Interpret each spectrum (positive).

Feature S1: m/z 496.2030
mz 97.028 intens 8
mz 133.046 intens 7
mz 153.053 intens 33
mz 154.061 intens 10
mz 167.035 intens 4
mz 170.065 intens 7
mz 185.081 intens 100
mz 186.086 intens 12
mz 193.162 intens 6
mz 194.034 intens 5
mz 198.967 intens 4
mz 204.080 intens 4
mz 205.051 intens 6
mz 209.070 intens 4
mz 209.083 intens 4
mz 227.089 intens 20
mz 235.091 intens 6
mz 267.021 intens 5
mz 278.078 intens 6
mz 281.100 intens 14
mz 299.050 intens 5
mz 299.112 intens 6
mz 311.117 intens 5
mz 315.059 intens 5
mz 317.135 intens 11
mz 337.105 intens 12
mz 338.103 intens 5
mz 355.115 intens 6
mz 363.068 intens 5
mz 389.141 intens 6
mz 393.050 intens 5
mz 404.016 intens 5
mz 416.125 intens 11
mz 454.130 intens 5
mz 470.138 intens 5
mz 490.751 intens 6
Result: Tentatively Kelampayoside A, COc1cc(OC2OC(COC3OCC(O)(CO)C3O)C(O)C(O)C2O)cc(OC)c1OC or a related isomer (C20H30O13, [M+NH4]+). RT = 2.1 min

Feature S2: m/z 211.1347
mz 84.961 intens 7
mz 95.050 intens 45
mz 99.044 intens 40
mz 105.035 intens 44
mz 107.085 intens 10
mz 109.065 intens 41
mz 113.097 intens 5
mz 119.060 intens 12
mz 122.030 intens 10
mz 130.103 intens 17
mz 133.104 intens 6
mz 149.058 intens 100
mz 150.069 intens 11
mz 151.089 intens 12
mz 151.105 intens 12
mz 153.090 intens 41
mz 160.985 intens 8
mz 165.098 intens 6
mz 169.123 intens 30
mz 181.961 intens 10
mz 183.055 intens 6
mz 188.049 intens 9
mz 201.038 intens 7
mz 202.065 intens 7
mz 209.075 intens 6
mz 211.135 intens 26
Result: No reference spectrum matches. Formula: undetermined. Low-mass fragments fit 169.123 C10H17O2+, 113.097 C7H13O+, 109.065 C7H9O+. RT = 2.2 min

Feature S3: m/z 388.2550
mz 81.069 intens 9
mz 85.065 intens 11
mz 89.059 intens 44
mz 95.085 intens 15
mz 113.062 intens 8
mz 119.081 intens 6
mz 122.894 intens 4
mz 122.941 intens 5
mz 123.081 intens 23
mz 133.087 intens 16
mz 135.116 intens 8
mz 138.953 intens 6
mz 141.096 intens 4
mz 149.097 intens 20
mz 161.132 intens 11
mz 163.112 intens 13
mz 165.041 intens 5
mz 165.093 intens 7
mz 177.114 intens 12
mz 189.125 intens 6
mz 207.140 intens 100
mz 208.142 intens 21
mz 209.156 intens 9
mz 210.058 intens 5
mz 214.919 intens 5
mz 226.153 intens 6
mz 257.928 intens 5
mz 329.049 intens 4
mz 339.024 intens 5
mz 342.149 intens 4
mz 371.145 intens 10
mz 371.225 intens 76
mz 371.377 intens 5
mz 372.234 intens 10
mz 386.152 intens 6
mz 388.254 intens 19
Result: The ion is C16H38NO9+. Class: Organooxygen compounds. (p = 1.00). RT = 2.2 min.
Peak formulas, by exact mass: 81.069 = C6H9+; 85.065 = C5H9O+; 89.059 = C4H9O2+; 95.085 = C7H11+; 123.081 = C8H11O+; 135.116 = C10H15+; 161.132 = C12H17+; 163.112 = C11H15O+; 177.114 = C11H15NO+•; 371.225 = C16H35O9+; 388.254 = C16H38NO9+ precursor

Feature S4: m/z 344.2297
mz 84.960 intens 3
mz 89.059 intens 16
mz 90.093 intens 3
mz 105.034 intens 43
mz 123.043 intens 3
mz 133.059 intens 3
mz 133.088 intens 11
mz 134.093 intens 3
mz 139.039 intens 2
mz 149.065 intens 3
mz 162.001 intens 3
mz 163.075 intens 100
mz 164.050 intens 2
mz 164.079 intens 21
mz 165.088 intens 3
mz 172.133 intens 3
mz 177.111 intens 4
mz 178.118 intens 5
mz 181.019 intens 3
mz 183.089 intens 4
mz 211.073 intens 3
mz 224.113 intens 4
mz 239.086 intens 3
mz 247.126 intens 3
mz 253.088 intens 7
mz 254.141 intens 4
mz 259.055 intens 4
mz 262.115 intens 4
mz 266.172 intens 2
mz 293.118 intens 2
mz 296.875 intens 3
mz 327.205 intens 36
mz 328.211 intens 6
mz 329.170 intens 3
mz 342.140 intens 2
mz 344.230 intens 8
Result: Tentatively heptaethylene glycol, OCCOCCOCCOCCOCCOCCOCCO (C14H30O8, [M+NH4]+). This scan alone may not settle the call. (p = 0.52). RT = 2.1 min.
Candidates for C14H30O8 [M+NH4]+, with the chance of each: 52% heptaethylene glycol, OCCOCCOCCOCCOCCOCCOCCO; 48% something else
Peak formulas, by exact mass: 89.059 = C4H9O2+; 105.034 = C7H5O+; 163.075 = C10H11O2+; 344.230 = C14H34NO8+ precursor

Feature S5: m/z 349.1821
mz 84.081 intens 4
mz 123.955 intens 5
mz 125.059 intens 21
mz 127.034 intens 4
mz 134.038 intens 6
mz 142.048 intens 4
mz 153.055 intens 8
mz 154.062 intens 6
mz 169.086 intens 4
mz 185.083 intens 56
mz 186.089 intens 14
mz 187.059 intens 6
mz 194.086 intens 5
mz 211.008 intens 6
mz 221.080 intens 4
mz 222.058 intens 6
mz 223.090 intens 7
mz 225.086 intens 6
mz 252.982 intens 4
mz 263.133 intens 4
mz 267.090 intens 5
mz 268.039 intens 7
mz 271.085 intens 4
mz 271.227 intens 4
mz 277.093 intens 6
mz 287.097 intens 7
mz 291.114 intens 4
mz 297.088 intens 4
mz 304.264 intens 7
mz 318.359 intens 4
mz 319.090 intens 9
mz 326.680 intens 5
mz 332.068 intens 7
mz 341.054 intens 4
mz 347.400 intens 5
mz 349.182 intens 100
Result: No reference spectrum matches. Formula: undetermined. Low-mass fragments fit 153.055 C8H9O3+, 84.081 C5H10N+. RT = 2.0 min

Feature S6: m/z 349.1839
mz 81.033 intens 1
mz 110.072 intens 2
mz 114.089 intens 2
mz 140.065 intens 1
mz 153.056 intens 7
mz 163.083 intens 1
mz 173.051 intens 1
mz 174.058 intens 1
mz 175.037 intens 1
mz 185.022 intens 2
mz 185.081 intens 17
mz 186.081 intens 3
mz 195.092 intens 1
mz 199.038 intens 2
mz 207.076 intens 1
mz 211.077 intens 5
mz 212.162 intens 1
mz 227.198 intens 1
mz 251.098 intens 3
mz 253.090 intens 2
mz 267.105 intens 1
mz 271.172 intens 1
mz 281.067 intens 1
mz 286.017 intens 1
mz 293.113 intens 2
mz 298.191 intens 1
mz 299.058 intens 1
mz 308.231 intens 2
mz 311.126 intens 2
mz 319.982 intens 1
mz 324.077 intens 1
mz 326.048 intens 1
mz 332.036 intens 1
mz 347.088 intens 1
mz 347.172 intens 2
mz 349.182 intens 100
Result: Tentative composition C14H30NaO8+. This ion alone may not settle the call. RT = 2.0 min

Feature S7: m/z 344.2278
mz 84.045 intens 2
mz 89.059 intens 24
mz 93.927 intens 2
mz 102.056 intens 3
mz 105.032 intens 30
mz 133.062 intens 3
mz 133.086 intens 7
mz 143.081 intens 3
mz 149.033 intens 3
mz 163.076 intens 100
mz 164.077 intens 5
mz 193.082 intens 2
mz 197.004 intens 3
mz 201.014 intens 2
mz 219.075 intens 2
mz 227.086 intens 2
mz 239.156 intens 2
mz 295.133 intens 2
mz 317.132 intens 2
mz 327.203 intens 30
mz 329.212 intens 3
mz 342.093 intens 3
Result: Tentatively heptaethylene glycol, OCCOCCOCCOCCOCCOCCOCCO (C14H30O8, [M+NH4]+). This scan alone may not settle the call. (p = 0.52). RT = 2.1 min.
Candidates for C14H30O8 [M+NH4]+, with the chance of each: 52% heptaethylene glycol, OCCOCCOCCOCCOCCOCCOCCO; 48% something else
Peak formulas, by exact mass: 89.059 = C4H9O2+; 133.086 = C6H13O3+; 163.076 = C10H11O2+

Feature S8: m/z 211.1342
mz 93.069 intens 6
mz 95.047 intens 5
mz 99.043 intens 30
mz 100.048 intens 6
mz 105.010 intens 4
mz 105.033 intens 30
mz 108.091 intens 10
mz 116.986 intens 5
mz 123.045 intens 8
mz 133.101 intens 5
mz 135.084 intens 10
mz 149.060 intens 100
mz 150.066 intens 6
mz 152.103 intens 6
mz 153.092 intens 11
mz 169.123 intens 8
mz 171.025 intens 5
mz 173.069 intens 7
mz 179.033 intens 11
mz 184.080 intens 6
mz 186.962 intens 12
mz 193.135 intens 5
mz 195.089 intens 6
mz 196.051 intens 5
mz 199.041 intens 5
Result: Ion C12H19O3+, likely [M+H]+ of C12H18O3; structure open. This scan alone may not settle the call. (p = 0.74). RT = 2.1 min.
Peak formulas, by exact mass: 93.069 = C7H9+; 99.043 = C5H7O2+; 105.033 = C7H5O+; 123.045 = C7H7O2+; 133.101 = C10H13+; 149.060 = C9H9O2+

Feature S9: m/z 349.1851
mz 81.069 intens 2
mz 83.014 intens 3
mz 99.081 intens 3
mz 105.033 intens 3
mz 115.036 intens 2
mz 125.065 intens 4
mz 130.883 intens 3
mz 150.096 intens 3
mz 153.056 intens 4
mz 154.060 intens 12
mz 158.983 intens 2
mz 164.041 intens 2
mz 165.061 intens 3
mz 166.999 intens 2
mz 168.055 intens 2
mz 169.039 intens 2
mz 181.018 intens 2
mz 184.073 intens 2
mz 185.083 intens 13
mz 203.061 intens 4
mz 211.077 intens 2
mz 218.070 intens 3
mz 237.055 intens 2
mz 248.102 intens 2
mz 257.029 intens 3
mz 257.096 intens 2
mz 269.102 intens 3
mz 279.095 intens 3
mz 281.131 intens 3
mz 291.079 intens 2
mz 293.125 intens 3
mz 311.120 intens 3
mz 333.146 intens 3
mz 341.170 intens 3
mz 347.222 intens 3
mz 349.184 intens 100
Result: Tentative composition C14H30NaO8+. This ion alone may not settle the call. RT = 2.0 min

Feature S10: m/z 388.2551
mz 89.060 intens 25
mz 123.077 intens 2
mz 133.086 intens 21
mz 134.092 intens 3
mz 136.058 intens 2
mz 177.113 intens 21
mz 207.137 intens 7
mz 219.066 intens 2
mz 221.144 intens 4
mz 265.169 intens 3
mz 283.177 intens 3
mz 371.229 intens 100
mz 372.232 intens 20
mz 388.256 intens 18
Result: Likely Octaethylene glycol, OCCOCCOCCOCCOCCOCCOCCOCCO (C16H34O9, [M+NH4]+). This scan alone may not settle the call. (p = 0.78). RT = 2.3 min.
Candidates for C16H34O9 [M+NH4]+, with the chance of each: 78% Octaethylene glycol, OCCOCCOCCOCCOCCOCCOCCOCCO; 22% something else
Peak formulas, by exact mass: 89.060 = C4H9O2+ (*CCOCCO); 133.086 = C6H13O3+ (*CCOCCOCCO); 207.137 = C13H19O2+; 371.229 = C16H35O9+; 388.256 = C16H38NO9+ precursor

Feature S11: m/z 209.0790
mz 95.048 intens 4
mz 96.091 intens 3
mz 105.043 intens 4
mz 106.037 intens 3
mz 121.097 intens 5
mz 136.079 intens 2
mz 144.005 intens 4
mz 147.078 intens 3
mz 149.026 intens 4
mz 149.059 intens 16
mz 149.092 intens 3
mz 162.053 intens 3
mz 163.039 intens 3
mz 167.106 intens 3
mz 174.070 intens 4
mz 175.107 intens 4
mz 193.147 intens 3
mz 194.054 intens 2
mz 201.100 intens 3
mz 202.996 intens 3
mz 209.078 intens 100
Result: Tentative composition C9H14NaO4+. This scan alone may not settle the call. RT = 2.0 min

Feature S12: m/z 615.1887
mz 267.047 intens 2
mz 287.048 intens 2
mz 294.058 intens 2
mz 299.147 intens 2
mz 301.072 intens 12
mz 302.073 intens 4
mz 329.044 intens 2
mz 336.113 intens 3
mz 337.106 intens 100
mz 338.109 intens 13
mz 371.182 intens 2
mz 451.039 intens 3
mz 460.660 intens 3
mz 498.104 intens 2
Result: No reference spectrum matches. Formula: undetermined. RT = 2.2 min

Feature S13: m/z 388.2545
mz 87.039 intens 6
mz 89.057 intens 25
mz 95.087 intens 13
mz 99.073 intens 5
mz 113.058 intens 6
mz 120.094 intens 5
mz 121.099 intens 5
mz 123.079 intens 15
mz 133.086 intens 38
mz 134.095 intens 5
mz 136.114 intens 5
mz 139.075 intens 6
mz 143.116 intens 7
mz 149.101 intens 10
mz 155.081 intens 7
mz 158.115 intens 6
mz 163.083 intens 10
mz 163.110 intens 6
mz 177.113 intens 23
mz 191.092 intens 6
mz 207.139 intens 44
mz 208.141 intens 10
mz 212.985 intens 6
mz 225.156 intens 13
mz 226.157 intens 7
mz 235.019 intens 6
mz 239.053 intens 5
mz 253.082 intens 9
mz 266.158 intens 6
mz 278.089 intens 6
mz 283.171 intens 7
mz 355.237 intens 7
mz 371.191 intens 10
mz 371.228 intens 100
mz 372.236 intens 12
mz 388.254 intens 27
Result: Likely Octaethylene glycol, OCCOCCOCCOCCOCCOCCOCCOCCO (C16H34O9, [M+NH4]+). This scan alone may not settle the call. (p = 0.78). RT = 2.3 min.
Candidates for C16H34O9 [M+NH4]+, with the chance of each: 78% Octaethylene glycol, OCCOCCOCCOCCOCCOCCOCCOCCO; 22% something else
Peak formulas, by exact mass: 123.079 = C8H11O+; 133.086 = C6H13O3+ (*CCOCCOCCO); 139.075 = C8H11O2+; 207.139 = C13H19O2+; 371.228 = C16H35O9+; 388.254 = C16H38NO9+ precursor

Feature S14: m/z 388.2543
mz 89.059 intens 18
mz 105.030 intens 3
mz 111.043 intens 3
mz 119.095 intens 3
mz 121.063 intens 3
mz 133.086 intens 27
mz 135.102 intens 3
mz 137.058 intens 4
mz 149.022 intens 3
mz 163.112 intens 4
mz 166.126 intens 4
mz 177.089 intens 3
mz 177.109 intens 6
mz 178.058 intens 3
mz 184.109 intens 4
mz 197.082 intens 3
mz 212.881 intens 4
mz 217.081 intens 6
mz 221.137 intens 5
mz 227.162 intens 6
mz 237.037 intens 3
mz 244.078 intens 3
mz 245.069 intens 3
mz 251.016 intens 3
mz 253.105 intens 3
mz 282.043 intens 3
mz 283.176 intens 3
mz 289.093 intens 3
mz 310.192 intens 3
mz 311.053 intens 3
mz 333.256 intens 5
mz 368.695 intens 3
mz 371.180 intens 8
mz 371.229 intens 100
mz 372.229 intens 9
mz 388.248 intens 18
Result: Likely Octaethylene glycol, OCCOCCOCCOCCOCCOCCOCCOCCO (C16H34O9, [M+NH4]+). This scan alone may not settle the call. (p = 0.78). RT = 2.3 min.
Candidates for C16H34O9 [M+NH4]+, with the chance of each: 78% Octaethylene glycol, OCCOCCOCCOCCOCCOCCOCCOCCO; 22% something else
Peak formulas, by exact mass: 89.059 = C4H9O2+ (*CCOCCO); 133.086 = C6H13O3+ (*CCOCCOCCO); 163.112 = C11H15O+; 371.229 = C16H35O9+

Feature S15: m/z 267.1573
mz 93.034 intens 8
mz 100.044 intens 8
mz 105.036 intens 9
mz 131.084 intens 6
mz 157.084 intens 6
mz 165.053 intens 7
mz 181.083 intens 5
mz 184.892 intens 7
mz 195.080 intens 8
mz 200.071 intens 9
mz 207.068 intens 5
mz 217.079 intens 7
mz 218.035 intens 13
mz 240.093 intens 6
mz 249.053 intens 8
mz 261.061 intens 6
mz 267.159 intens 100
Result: Tentative composition C15H23O4+. This scan alone may not settle the call. RT = 2.2 min

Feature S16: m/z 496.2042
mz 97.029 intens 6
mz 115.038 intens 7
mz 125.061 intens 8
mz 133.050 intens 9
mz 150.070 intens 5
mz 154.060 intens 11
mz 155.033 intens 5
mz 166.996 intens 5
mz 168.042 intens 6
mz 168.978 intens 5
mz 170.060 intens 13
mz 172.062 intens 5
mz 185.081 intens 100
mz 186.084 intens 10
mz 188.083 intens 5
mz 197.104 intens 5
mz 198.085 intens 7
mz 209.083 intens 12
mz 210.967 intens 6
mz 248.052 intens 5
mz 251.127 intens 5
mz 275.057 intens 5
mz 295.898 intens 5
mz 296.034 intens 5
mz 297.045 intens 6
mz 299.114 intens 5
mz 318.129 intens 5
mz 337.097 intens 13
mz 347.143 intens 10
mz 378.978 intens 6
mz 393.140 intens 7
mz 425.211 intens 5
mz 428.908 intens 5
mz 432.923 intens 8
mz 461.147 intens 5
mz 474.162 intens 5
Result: Ion C20H34NO13+, likely [M+NH4]+ of C20H30O13; structure open. (p = 0.81). RT = 2.0 min.
Peak formulas, by exact mass: 97.029 = C5H5O2+; 115.038 = C5H7O3+; 133.050 = C5H9O4+; 155.033 = C7H7O4+; 170.060 = C11H8NO+; 185.081 = C9H13O4+; 209.083 = C14H11NO+•; 251.127 = C14H19O4+; 297.045 = C9H13O11+; 337.097 = C9H21O13+; 393.140 = C16H25O11+

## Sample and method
Organism or sample type: Homo sapiens
MS platform: maXis
Sample: material: feces
Study: Danone fermentation study
Keywords: fecal, fermentation, fermented foods
